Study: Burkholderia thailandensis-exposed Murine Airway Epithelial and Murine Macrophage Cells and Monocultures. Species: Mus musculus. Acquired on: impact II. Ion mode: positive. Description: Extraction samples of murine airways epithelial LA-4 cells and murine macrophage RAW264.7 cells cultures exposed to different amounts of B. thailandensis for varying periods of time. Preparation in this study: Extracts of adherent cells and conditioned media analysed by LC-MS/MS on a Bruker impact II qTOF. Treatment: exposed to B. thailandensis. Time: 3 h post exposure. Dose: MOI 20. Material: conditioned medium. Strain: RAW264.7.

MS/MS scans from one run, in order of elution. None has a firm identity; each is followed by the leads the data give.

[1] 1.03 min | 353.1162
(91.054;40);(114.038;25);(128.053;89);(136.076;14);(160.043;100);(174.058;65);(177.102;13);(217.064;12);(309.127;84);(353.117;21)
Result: [M+H]+ of C16H20N2O5S; best candidate, uncertain: Benzylpenicilloic acid, CC1(C)SC(C(NC(=O)Cc2ccccc2)C(=O)O)NC1C(=O)O.
Chance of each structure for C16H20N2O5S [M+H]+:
  Benzylpenicilloic acid, CC1(C)SC(C(NC(=O)Cc2ccccc2)C(=O)O)NC1C(=O)O (0.70)
  CC1(C)C(C(=O)O)N2C(=O)C(NC(=O)Cc3ccccc3)C2[SH]1O (0.07)
  something else (0.23)
Peak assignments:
  353.117 C16H21N2O5S+ (precursor)
  309.127 C15H21N2O3S+ (loss of CO2)
  217.064 C8H13N2O3S+
  177.102 C10H13N2O+
  174.058 C7H12NO2S+
  160.043 C6H10NO2S+
  136.076 C8H10NO+
  128.053 C6H10NS+
  114.038 C5H8NS+
  91.054 C7H7+

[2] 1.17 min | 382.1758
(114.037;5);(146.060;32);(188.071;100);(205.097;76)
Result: Ion formula probably C21H24N3O4+.
Peak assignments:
  205.097 C11H13N2O2+
  188.071 C11H10NO2+
  146.060 C9H8NO+

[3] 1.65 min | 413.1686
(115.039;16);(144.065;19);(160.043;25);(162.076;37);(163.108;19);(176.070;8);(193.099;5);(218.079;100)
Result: Ion formula probably C20H26N2NaO6+.
Peak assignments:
  218.079 C10H13NNaO3+
  176.070 C10H10NO2+
  163.108 C6H15N2O3+
  162.076 C6H12NO4+
  144.065 C6H10NO3+
  115.039 C5H7O3+

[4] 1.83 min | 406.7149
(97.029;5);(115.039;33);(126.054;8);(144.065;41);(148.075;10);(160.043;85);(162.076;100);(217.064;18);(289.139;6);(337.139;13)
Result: Fragments with one fitting formula: 144.065 C6H10NO3+, 115.039 C5H7O3+, 97.029 C5H5O2+. No confident formula. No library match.

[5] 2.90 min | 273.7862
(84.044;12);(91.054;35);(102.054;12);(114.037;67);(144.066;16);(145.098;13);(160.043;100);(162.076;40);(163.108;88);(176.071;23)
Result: No confident formula. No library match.

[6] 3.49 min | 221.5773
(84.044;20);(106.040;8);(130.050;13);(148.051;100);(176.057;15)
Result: No confident formula. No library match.

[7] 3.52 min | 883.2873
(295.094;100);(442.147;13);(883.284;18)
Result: Ion formula probably C38H39N14O12+. This scan alone may not settle the call.

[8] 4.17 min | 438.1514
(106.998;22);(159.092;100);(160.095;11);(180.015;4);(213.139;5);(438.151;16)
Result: Fragments with one fitting formula: 159.092 C10H11N2+. Commonly read as 159.092 (tryptophan immonium), though other structures fit. Formula candidates: C20H20N7O5+, score 0.12. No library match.

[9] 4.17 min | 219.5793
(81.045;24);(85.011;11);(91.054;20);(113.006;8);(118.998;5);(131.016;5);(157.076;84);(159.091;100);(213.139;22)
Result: No confident formula. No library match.

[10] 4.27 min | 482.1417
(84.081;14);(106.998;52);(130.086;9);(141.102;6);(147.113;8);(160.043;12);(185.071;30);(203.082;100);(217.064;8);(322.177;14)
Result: Fragments with one fitting formula: 141.102 C7H13N2O+, 84.081 C5H10N+. No confident formula. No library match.

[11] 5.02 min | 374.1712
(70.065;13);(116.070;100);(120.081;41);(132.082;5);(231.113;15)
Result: Tentatively O=C1CCC(C(=O)NC(Cc2ccccc2)C(=O)N2CCCC2C(=O)O)N1 or a related isomer (C19H23N3O5, [M+H]+).
Chance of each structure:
  O=C1CCC(C(=O)NC(Cc2ccccc2)C(=O)N2CCCC2C(=O)O)N1 as [M+H]+ (0.61)
  Glu-Phe-Pro, NC(CCC(=O)O)C(=O)NC(Cc1ccccc1)C(=O)N1CCCC1C(=O)O as [M+H-H2O]+ (0.08)
  something else (0.31)
Peak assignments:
  231.113 C13H15N2O2+
  120.081 C8H10N+
  116.070 C5H10NO2+
  70.065 C4H8N+

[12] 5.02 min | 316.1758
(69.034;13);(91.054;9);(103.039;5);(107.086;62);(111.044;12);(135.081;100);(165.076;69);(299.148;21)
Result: Ion C15H26NO6+, likely [M+NH4]+ of C15H22O6; structure open. This scan alone may not settle the call.
Peak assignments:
  299.148 C15H23O6+ (loss of NH3)
  165.076 C6H13O5+
  135.081 C9H11O+
  111.044 C6H7O2+
  107.086 C8H11+
  103.039 C4H7O3+
  91.054 C7H7+
  69.034 C4H5O+

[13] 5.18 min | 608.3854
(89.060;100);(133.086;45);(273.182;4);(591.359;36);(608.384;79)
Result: Likely HO-PEG13-OH, OCCOCCOCCOCCOCCOCCOCCOCCOCCOCCOCCOCCOCCO (C26H54O14, [M+NH4]+).
Chance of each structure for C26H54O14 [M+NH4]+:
  HO-PEG13-OH, OCCOCCOCCOCCOCCOCCOCCOCCOCCOCCOCCOCCOCCO (0.74)
  something else (0.26)
Peak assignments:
  608.384 C26H58NO14+ (precursor)
  591.359 C26H55O14+ (loss of NH3)
  133.086 C6H13O3+ (piece *CCOCCOCCO)
  89.060 C4H9O2+ (piece *CCOCCO)

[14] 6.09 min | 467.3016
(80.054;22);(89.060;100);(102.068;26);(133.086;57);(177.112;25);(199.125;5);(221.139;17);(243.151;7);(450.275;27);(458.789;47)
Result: Precursor loses NH3 to 450.275. Fragments with one fitting formula: 133.086 C6H13O3+, 89.060 C4H9O2+. Commonly read as 133.086 (polyethylene glycol unit), 89.060 (polyethylene glycol unit), though other structures fit. No confident formula. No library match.

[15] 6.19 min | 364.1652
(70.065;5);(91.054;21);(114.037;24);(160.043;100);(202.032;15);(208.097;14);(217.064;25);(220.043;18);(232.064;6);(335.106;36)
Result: Ion formula C21H22N3O3+; adduct and structure open. This scan alone may not settle the call. Some main peaks are unassigned, so the spectrum may be mixed.

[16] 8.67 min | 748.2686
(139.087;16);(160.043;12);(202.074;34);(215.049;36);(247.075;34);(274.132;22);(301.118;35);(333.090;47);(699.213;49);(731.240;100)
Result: Precursor loses NH3 to 731.240. Fragments with one fitting formula: 139.087 C7H11N2O+. Formula candidates: C36H41F3N3O11+, score 0.08. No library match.

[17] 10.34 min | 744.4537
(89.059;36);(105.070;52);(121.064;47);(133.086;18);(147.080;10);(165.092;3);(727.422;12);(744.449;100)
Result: Ion C38H66NO13+, likely [M+NH4]+ of C38H62O13; structure open. This scan alone may not settle the call.
Peak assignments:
  744.449 C38H66NO13+ (precursor)
  727.422 C38H63O13+ (loss of NH3)
  165.092 C10H13O2+
  147.080 C10H11O+
  133.086 C6H13O3+
  121.064 C8H9O+
  105.070 C8H9+
  89.059 C4H9O2+

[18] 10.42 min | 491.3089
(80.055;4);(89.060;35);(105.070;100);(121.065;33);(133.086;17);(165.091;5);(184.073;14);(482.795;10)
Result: Fragments with one fitting formula: 133.086 C6H13O3+, 121.065 C8H9O+, 105.070 C8H9+, 89.060 C4H9O2+. Commonly read as 133.086 (polyethylene glycol unit), 89.060 (polyethylene glycol unit), though other structures fit. Formula candidates: C27H43N2O6+, score 0.09. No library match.

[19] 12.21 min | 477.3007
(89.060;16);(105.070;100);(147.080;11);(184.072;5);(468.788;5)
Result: Fragments with one fitting formula: 105.070 C8H9+, 89.060 C4H9O2+. Commonly read as 89.060 (polyethylene glycol unit), though other structures fit. Formula candidates: C31H41O4+, score 0.35. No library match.

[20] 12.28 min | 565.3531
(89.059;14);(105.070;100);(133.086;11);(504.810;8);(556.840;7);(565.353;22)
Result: Fragments with one fitting formula: 105.070 C8H9+, 89.059 C4H9O2+. No confident formula. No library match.

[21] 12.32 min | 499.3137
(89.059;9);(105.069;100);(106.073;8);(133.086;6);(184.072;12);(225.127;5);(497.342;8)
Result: Fragments with one fitting formula: 105.069 C8H9+, 89.059 C4H9O2+. Formula candidates: C22H48N2O8P+, score 0.23. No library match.

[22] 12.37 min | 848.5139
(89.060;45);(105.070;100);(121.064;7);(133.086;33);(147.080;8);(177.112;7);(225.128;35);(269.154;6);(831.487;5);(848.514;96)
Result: Ion C46H74NO13+, likely [M+NH4]+ of C46H70O13; structure open.
Chance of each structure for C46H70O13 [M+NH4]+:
  CC(OCCOCCOCCOCCOCCOCCOCCOCCOCCOCCOCCOCCOc1ccc(C(C)c2ccccc2)cc1)c1ccccc1 (in silico) (0.11)
  something else (0.89)
Peak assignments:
  848.514 C46H74NO13+ (precursor)
  831.487 C46H71O13+ (loss of NH3)
  269.154 C18H21O2+
  225.128 C16H17O+
  147.080 C10H11O+
  121.064 C8H9O+
  105.070 C8H9+

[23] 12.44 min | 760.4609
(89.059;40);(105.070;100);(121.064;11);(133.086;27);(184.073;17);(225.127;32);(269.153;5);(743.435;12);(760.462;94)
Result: Precursor loses NH3 to 743.435. Fragments with one fitting formula: 105.070 C8H9+, 89.059 C4H9O2+. Commonly read as 89.059 (polyethylene glycol unit), though other structures fit. No confident formula. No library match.

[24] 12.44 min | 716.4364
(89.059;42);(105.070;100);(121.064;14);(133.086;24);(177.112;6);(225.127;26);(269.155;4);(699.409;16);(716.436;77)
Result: Ion formula probably C40H62NO10+.
Peak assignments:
  716.436 C40H62NO10+ (precursor)
  699.409 C40H59O10+ (loss of NH3)
  269.155 C18H21O2+
  225.127 C16H17O+
  121.064 C8H9O+
  105.070 C8H9+

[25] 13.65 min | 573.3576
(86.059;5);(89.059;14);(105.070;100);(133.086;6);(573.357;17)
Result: Fragments with one fitting formula: 133.086 C6H13O3+, 105.070 C8H9+, 89.059 C4H9O2+, 86.059 C4H8NO+. No confident formula. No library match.

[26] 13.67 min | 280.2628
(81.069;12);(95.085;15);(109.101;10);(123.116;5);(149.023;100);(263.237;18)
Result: Ion formula C18H34NO+; adduct and structure open. This scan alone may not settle the call. Some main peaks are unassigned, so the spectrum may be mixed.

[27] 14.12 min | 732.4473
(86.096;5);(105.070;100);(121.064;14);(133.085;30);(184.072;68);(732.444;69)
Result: Fragments with one fitting formula: 105.070 C8H9+, 86.096 C5H12N+. Formula candidates: C44H62NO8+, score 0.19. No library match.

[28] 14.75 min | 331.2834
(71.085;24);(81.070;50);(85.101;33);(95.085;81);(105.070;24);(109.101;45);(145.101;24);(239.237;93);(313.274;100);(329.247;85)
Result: A weak lead: MG 16:0, C19H38O4, [M+H]+.
Peak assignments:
  313.274 C19H37O3+ (loss of H2O)
  239.237 C16H31O+ (loss of C3H8O3)
  145.101 C11H13+
  109.101 C8H13+
  105.070 C8H9+
  95.085 C7H11+
  85.101 C6H13+
  81.070 C6H9+
  71.085 C5H11+

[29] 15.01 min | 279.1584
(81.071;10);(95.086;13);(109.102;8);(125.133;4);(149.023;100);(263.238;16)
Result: Tentatively Dibutyl phthalate, CCCCOC(=O)c1ccccc1C(=O)OCCCC or a related isomer (C16H22O4, [M+H]+). Likely class: Benzene and substituted derivatives.
Chance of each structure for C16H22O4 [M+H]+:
  Dibutyl phthalate, CCCCOC(=O)c1ccccc1C(=O)OCCCC (0.66)
  Diisobutyl phthalate, CC(C)COC(=O)c1ccccc1C(=O)OCC(C)C (0.08)
  something else (0.26)
Peak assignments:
  149.023 C8H5O3+
  125.133 C9H17+
  109.102 C8H13+
  95.086 C7H11+
  81.071 C6H9+

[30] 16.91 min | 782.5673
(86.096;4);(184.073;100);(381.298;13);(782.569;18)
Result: Ion C44H81NO8P+, likely [M+H]+ of C44H80NO8P; structure open. Likely class: Glycerophospholipids.
Peak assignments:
  782.569 C44H81NO8P+ (precursor)
  381.298 C23H41O4+
  184.073 C5H15NO4P+
  86.096 C5H12N+
